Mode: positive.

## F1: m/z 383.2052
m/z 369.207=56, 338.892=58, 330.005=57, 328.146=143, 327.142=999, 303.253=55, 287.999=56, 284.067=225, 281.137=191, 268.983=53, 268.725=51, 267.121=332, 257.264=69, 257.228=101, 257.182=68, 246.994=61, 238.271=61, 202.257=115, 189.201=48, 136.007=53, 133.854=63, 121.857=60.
Tentatively Tributyl citrate, CCCCOC(=O)CC(O)(CC(=O)OCCCC)C(=O)OCCCC or a related isomer (C18H32O7, [M+Na]+). Class: Carboxylic acids and derivatives. Estimated probability 0.65. It comes off at 1466 s.
Ranked candidates for C18H32O7 [M+Na]+: Tributyl citrate, CCCCOC(=O)CC(O)(CC(=O)OCCCC)C(=O)OCCCC: 0.43 | C#CCOCCOCCOCCOCCOCCC(=O)OC(C)(C)C: 0.08 | something else: 0.49
Peak formulas, by exact mass: 327.142 = C14H24NaO7+ (C4H8 lost) | 281.137 = C13H22NaO5+ | 267.121 = C12H20NaO5+

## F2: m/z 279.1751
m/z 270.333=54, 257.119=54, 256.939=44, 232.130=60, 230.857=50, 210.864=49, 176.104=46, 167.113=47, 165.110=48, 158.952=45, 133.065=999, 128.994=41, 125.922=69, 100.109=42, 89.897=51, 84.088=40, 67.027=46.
Ion formula probably C20H23O+. This scan alone may not settle the call. Estimated probability 0.78. It comes off at 1695 s.
Peak formulas, by exact mass: 133.065 = C9H9O+

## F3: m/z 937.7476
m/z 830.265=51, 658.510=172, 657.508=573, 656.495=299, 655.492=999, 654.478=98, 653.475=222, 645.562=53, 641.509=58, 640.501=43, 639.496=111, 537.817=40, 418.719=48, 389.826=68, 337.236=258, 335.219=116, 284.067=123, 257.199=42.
Ion formula probably C57H102NaO8+. It comes off at 1932 s.
Peak formulas, by exact mass: 655.492 = C39H68NaO6+ | 653.475 = C39H66NaO6+ | 645.562 = C43H74NaO2+ | 639.496 = C39H68NaO5+ | 337.236 = C18H34NaO4+ | 335.219 = C18H32NaO4+

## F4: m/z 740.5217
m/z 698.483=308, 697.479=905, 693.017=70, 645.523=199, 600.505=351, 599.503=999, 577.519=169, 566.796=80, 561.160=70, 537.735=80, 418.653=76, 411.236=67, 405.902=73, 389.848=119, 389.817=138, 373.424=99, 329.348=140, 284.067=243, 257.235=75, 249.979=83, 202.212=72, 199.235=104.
C39H76NNaO8P+; most likely C39H76NO8P as [M+Na]+. No structure assigned. Class: Glycerophospholipids. Estimated probability 0.72. It comes off at 1972 s.
Peak formulas, by exact mass: 697.479 = C37H71NaO8P+ (C2H5N lost) | 599.503 = C37H68NaO4+

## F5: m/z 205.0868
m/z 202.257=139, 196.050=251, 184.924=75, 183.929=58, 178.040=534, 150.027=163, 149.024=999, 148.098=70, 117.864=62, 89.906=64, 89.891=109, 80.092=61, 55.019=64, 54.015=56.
Ion formula C12H13O3+; adduct and structure open. This scan alone may not settle the call. Much of the strong signal is not assigned to this ion. It comes off at 1457 s.

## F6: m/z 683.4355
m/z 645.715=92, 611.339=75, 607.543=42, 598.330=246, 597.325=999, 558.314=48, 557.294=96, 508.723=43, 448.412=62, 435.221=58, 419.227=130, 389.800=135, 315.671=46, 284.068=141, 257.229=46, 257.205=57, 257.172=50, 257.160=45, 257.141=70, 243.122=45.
No annotation. It comes off at 1497 s.

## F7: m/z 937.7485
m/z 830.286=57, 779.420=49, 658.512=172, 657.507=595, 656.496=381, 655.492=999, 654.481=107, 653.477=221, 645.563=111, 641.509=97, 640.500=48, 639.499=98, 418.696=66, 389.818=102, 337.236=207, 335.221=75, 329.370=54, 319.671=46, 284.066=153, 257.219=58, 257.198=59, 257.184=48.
Ion formula probably C57H102NaO8+. It comes off at 1930 s.
Peak formulas, by exact mass: 657.507 = C39H70NaO6+ | 653.477 = C39H66NaO6+ | 337.236 = C18H34NaO4+

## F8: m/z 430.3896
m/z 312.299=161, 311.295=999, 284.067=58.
Formula candidates: C25H52NO4+ (32% of fragment height). It comes off at 1575 s.

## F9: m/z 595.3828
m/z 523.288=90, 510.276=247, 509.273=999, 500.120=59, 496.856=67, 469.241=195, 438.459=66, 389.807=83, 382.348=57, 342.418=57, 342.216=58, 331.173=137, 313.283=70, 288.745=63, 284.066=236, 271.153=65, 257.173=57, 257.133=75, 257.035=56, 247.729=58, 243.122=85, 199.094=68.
Ion formula probably C31H56NaO9+. Estimated probability 0.69. It comes off at 1507 s.
Ranked candidates for C31H56O9 [M+Na]+: CCCCCCC(C)(C)c1ccc(OCCOCCOCCOCCOCCOCCOCCOCCO)cc1: 0.05 | CCC(C)(C)CC(C)(C)c1ccc(OCCOCCOCCOCCOCCOCCOCCOCCO)cc1 (in silico): 0.05 | something else: 0.90
Peak formulas, by exact mass: 523.288 = C26H44NaO9+ (C5H12 lost) | 509.273 = C25H42NaO9+ (C6H14 lost) | 469.241 = C22H38NaO9+ | 331.173 = C14H28NaO7+ | 271.153 = C12H24NaO5+ | 257.173 = C12H26NaO4+ | 257.133 = C20H17+ | 243.122 = C10H20NaO5+ | 199.094 = C8H16NaO4+

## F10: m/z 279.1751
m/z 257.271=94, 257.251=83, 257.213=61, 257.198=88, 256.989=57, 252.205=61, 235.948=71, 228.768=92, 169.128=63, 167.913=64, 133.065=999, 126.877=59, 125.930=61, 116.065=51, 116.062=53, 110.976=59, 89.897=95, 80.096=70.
Ion formula probably C20H23O+. This scan alone may not settle the call. Estimated probability 0.82. It comes off at 1702 s.
Peak formulas, by exact mass: 133.065 = C9H9O+

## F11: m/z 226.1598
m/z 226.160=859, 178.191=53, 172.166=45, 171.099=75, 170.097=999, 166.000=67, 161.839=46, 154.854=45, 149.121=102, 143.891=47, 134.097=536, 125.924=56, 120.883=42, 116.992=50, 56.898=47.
Ion formula C16H20N+; adduct and structure open. This scan alone may not settle the call. Estimated probability 0.97. It comes off at 1542 s.
Peak formulas, by exact mass: 226.160 = C16H20N+ (precursor) | 170.097 = C12H12N+ (C4H8 lost) | 149.121 = C10H15N+• | 134.097 = C9H12N+ (C7H8 lost)

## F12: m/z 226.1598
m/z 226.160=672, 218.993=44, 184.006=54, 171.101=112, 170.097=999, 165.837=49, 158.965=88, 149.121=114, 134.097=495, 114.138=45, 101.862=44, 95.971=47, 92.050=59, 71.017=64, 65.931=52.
Ion formula C16H20N+; adduct and structure open. This scan alone may not settle the call. Estimated probability 0.97. It comes off at 1543 s.
Peak formulas, by exact mass: 226.160 = C16H20N+ (precursor) | 170.097 = C12H12N+ (C4H8 lost) | 149.121 = C10H15N+• | 134.097 = C9H12N+ (C7H8 lost) | 92.050 = C6H6N+

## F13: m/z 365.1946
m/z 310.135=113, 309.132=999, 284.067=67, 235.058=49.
Ion formula probably C18H30NaO6+. This scan alone may not settle the call. Estimated probability 0.79. It comes off at 1598 s.
Ranked candidates for C18H30O6 [M+Na]+: tributyl (Z)-prop-1-ene-1,2,3-tricarboxylate, CCCCOC(=O)C=C(CC(=O)OCCCC)C(=O)OCCCC: 0.08 | tris(2-methylpropyl) (E)-prop-1-ene-1,2,3-tricarboxylate, CC(C)COC(=O)C=C(CC(=O)OCC(C)C)C(=O)OCC(C)C: 0.03 | something else: 0.89
Peak formulas, by exact mass: 309.132 = C14H22NaO6+ (C4H8 lost) | 235.058 = C10H12NaO5+

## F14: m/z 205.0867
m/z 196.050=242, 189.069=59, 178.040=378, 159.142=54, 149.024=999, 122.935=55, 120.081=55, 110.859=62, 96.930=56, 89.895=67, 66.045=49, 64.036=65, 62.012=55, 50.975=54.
Ion formula C12H13O3+; adduct and structure open. This scan alone may not settle the call. Estimated probability 0.91. It comes off at 1452 s.
Peak formulas, by exact mass: 149.024 = C8H5O3+ (C4H8 lost)

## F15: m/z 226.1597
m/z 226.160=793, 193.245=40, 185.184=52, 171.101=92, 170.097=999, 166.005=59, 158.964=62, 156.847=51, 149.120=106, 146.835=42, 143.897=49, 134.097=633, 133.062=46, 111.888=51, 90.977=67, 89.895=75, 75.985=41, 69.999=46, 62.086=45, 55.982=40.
Ion formula C16H20N+; adduct and structure open. This scan alone may not settle the call. Estimated probability 0.97. It comes off at 1539 s.
Peak formulas, by exact mass: 226.160 = C16H20N+ (precursor) | 170.097 = C12H12N+ (C4H8 lost) | 149.120 = C10H15N+• | 134.097 = C9H12N+ (C7H8 lost)

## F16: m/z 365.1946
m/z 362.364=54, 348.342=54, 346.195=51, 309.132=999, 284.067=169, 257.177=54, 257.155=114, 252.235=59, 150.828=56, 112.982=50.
Ion formula probably C18H30NaO6+. Estimated probability 0.83. It comes off at 1594 s.
Peak formulas, by exact mass: 309.132 = C14H22NaO6+ (C4H8 lost) | 257.155 = C17H21O2+

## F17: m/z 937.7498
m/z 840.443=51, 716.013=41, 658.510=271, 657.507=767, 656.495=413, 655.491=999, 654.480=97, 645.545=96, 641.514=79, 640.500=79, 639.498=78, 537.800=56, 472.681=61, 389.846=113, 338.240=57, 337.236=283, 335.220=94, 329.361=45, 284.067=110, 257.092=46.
Ion formula probably C57H102NaO8+. It comes off at 1939 s.
Peak formulas, by exact mass: 657.507 = C39H70NaO6+ | 655.491 = C39H68NaO6+ | 337.236 = C18H34NaO4+ | 335.220 = C18H32NaO4+

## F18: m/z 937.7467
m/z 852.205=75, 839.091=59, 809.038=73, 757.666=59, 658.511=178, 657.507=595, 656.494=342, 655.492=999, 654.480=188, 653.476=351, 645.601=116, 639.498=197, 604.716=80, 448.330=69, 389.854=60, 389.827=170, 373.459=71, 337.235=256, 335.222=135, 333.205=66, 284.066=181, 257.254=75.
Ion formula probably C57H102NaO8+. It comes off at 1978 s.
Peak formulas, by exact mass: 657.507 = C39H70NaO6+ | 653.476 = C39H66NaO6+ | 645.601 = C46H77O+ | 337.235 = C18H34NaO4+ | 335.222 = C20H31O4+

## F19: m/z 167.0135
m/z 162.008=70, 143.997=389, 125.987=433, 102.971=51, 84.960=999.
Reads as inorganic or metal-containing ion. Estimated probability 0.80. It comes off at 1432 s.

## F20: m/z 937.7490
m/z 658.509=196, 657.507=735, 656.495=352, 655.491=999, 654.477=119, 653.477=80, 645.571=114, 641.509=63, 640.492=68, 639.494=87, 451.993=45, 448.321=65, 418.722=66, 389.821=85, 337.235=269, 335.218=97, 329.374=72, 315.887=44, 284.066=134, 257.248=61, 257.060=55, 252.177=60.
Ion formula probably C57H102NaO8+. It comes off at 1943 s.
Peak formulas, by exact mass: 657.507 = C39H70NaO6+ | 655.491 = C39H68NaO6+ | 653.477 = C39H66NaO6+ | 337.235 = C18H34NaO4+ | 257.248 = C16H33O2+

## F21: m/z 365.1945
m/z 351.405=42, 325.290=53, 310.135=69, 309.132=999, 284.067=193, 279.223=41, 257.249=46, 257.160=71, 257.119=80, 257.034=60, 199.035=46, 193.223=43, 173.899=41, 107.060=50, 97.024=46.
Ion formula probably C18H30NaO6+. This scan alone may not settle the call. Estimated probability 0.79. It comes off at 1597 s.
Ranked candidates for C18H30O6 [M+Na]+: tributyl (Z)-prop-1-ene-1,2,3-tricarboxylate, CCCCOC(=O)C=C(CC(=O)OCCCC)C(=O)OCCCC: 0.08 | tris(2-methylpropyl) (E)-prop-1-ene-1,2,3-tricarboxylate, CC(C)COC(=O)C=C(CC(=O)OCC(C)C)C(=O)OCC(C)C: 0.03 | something else: 0.89
Peak formulas, by exact mass: 309.132 = C14H22NaO6+ (C4H8 lost)

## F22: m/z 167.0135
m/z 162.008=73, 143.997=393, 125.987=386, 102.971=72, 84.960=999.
Reads as inorganic or metal-containing ion. Estimated probability 0.80. It comes off at 1435 s.

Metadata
Study organism: Actinobacteria
Project: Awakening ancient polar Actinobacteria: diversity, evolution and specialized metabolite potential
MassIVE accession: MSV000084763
